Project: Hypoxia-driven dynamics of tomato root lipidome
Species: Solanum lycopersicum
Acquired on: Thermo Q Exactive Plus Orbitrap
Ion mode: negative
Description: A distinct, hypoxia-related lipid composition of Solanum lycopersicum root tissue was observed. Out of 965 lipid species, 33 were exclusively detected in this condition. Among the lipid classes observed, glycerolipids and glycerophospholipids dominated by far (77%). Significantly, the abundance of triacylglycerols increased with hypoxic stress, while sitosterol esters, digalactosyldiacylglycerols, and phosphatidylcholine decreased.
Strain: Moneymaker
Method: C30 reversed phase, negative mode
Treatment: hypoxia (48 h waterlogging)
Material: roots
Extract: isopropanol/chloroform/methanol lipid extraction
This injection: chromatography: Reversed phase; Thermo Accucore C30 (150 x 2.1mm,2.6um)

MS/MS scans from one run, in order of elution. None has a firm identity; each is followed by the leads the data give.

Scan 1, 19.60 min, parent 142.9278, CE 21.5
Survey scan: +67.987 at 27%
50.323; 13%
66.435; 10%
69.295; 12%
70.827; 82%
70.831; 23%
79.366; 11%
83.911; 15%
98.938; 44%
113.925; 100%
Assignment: Likely inorganic or metal-containing ion. A better scan would help confirm this.

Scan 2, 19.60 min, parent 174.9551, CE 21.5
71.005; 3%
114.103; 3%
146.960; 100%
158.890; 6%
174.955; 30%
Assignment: Likely inorganic or metal-containing ion.

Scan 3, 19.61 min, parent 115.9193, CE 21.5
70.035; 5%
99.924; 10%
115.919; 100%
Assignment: Likely inorganic or metal-containing ion. A better scan would help confirm this.

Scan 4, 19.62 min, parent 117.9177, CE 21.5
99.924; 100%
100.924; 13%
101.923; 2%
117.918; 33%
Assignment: Likely inorganic or metal-containing ion. A better scan would help confirm this. The spectrum may be mixed.

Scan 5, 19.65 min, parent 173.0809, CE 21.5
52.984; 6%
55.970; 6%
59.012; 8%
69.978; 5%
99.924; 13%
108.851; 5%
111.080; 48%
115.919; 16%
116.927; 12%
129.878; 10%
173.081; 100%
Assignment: Likely inorganic or metal-containing ion. A better scan would help confirm this.

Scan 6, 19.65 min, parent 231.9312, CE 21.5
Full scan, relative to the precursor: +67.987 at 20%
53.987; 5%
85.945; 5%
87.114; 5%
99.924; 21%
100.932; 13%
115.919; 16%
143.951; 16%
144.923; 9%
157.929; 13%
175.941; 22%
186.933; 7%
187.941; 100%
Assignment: Likely inorganic or metal-containing ion.

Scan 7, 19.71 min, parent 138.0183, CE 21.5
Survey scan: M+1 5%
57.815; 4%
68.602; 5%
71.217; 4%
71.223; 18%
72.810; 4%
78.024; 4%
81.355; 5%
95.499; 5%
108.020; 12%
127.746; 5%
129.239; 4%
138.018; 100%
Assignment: Likely inorganic or metal-containing ion. A better scan would help confirm this.

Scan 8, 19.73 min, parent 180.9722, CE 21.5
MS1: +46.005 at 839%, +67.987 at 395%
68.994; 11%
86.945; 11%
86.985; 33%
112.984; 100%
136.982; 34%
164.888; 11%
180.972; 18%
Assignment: Likely inorganic or metal-containing ion.

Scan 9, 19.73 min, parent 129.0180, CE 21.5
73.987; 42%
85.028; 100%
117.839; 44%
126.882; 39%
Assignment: Likely inorganic or metal-containing ion. The spectrum may be mixed.

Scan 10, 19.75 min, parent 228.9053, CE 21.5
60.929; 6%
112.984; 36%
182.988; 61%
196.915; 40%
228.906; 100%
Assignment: Likely inorganic or metal-containing ion.

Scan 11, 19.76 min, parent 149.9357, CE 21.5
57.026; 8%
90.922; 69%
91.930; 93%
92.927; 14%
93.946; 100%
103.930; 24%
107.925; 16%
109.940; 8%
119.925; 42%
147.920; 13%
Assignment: Likely inorganic or metal-containing ion.

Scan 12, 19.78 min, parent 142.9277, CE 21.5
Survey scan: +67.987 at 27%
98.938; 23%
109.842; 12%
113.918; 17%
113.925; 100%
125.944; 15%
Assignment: Likely inorganic or metal-containing ion.

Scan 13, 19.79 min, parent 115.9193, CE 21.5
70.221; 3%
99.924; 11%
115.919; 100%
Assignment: Likely inorganic or metal-containing ion. A better scan would help confirm this.

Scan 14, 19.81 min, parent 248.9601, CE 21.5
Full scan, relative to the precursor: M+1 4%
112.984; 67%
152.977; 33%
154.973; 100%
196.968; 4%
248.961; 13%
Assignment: Likely inorganic or metal-containing ion.

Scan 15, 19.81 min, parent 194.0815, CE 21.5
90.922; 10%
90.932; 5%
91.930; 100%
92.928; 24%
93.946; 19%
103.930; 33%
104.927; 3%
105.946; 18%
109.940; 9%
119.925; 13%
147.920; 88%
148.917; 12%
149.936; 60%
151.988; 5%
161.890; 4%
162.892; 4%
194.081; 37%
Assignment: Likely inorganic or metal-containing ion. The spectrum may be mixed.
